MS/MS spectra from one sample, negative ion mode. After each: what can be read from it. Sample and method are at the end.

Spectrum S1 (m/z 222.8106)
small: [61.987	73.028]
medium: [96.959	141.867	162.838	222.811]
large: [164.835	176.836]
Likely inorganic or metal-containing ion. Confidence 0.80. The spectrum may be mixed. Observed at 24 s. CE 40.

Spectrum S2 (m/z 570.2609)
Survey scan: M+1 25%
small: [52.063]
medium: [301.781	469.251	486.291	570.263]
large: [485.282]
Tentative formulas, best first: C31H38F2N3O3S-, score 0.40; C34H37FN3O2S-, score 0.40. Observed at 66 s. CE 40.

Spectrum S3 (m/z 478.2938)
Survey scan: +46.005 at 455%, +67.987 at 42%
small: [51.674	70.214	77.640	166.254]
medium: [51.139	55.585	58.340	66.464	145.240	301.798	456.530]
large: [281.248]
Probably LPE 18:1, C23H46NO7P, as [M-H]-. Confidence 0.81. Observed at 99 s. CE 40.
Peaks:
281.248 C18H33O2-

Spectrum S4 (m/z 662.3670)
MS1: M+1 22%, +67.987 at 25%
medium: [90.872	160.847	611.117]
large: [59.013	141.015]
Tentative formulas, best first: C34H52N3O10-, score 0.19. Observed at 99 s. CE 40.

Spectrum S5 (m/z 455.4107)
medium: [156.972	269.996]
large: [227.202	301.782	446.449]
Ion formula probably C28H55O4-. Much of the strong signal is not assigned to this ion. Observed at 112 s. CE 40.

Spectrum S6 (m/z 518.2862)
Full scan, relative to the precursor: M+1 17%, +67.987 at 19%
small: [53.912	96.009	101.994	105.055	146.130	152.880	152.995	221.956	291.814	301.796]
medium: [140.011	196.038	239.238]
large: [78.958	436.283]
No annotation. Observed at 114 s. CE 40.

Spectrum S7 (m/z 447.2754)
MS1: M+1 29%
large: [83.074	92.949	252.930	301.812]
Ion formula probably C26H39O6-. Much of the strong signal is not assigned to this ion. Observed at 129 s. CE 40.

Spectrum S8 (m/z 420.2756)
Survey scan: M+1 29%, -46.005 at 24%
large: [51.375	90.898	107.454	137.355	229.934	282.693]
Ion formula probably C24H38NO5-. Much of the strong signal is not assigned to this ion. Observed at 136 s. CE 40.

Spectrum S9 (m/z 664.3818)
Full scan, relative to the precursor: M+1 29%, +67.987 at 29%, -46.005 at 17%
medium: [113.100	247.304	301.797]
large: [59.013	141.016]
Tentative formulas, best first: C34H54N3O10-, score 0.23. Observed at 149 s. CE 40.

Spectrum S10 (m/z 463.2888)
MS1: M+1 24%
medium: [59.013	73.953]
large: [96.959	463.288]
Ion formula probably C27H43O4S-. Confidence 0.53. Observed at 151 s. CE 40.
Chance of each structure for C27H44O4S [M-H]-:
Vitamin D3 sulfoconjugate, C=C1CCC(OS(=O)(=O)O)CC1=CC=C1CCCC2(C)C1CCC2C(C)CCCC(C)C (30%)
cholesta-5,7-dien-3beta-ol 3-sulfate, CC(C)CCCC(C)C1CCC2C3=CC=C4CC(OS(=O)(=O)O)CCC4(C)C3CCC21C (4%)
other (66%)
Peaks:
59.013 C2H3O2-
96.959 HO4S-
463.288 precursor

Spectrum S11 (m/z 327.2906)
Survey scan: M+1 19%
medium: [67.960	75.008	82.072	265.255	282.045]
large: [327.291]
Ion formula probably C20H39O3-. Observed at 159 s. CE 40.

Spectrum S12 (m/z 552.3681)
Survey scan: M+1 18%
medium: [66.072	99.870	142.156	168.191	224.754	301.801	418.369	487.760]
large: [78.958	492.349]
The ion is C27H55NO8P-. This scan alone may not settle the call. Observed at 166 s. CE 40.

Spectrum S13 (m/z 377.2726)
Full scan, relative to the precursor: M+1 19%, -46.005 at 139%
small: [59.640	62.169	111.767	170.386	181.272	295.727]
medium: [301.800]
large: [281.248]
Ion formula probably C20H41O4S-. This ion alone may not settle the call. Confidence 0.57. Observed at 181 s. CE 40.
Peaks:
281.248 C18H33O2- (loss of C2H8O2S)

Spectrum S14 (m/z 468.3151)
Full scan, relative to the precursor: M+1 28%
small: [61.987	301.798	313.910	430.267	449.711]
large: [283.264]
Tentative formulas, best first: C26H46NO4S-, score 0.29. Observed at 210 s. CE 40.

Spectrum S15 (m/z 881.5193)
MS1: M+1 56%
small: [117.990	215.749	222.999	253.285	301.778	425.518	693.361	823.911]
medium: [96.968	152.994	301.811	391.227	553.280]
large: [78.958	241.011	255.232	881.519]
The ion is C47H78O13P-. This scan alone may not settle the call. Observed at 252 s. CE 40.

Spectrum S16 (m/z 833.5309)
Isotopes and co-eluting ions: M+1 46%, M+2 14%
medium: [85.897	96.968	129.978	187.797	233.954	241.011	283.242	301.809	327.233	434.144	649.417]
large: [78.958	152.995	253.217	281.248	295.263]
The ion is C47H78O10P-. Class: Glycerophospholipids. Confidence 0.92. Observed at 255 s. CE 40.
Peaks:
152.995 C3H6O5P-
241.011 C6H10O8P-
253.217 C16H29O2-
281.248 C18H33O2-
283.242 C21H31-
295.263 C19H35O2-
327.233 C22H31O2-

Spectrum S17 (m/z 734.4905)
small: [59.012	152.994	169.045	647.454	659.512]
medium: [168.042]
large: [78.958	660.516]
Ion formula probably C38H71NO10P-. What was isolated is the M+2 isotope of that ion. The spectrum may be mixed. Observed at 266 s. CE 40.

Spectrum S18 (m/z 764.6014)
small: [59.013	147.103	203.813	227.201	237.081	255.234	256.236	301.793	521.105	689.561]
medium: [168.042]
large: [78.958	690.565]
The ion is C41H84N2O8P-. What was isolated is the M+1 isotope of that ion. Observed at 316 s. CE 40.

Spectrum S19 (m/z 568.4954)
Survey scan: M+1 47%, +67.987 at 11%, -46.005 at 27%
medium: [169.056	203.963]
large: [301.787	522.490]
The ion is C34H66NO5-. Much of the strong signal is not assigned to this ion. Observed at 335 s. CE 40.

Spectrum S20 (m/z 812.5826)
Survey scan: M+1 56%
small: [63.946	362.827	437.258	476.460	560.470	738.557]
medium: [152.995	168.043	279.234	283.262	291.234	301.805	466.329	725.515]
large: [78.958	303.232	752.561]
C45H83NO9P-; most likely C44H82NO7P as [M+HCOO]-. No structure assigned. Observed at 341 s. CE 40.

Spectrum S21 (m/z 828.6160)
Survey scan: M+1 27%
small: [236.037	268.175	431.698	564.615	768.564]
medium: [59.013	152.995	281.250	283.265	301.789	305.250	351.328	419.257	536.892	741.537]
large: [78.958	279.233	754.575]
Ion formula probably C46H87NO9P-. Class: Glycerophospholipids. Confidence 0.77. Observed at 349 s. CE 40.
Peaks:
152.995 C3H6O5P-
268.175 C11H26NO6-
279.233 C18H31O2-
419.257 C21H40O6P-
754.575 C43H81NO7P- (loss of C3H6O2)

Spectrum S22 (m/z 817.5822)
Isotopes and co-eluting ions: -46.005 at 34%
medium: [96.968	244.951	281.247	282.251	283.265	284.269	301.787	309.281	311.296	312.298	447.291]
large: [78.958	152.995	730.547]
Ion formula probably C44H83NO10P-. What was isolated is the M+1 isotope of that ion. Observed at 360 s. CE 40.

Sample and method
Organism: Homo sapiens; Rickettsia parkeri
Mass spectrometer: Thermo Q Exactive HF hybrid Orbitrap
Preparation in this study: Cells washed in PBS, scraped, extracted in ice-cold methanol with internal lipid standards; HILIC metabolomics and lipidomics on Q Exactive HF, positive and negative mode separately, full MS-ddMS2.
Time: 4 days
Strain: A549
Material: A549 cells
Treatment: Rickettsia parkeri infection
Project: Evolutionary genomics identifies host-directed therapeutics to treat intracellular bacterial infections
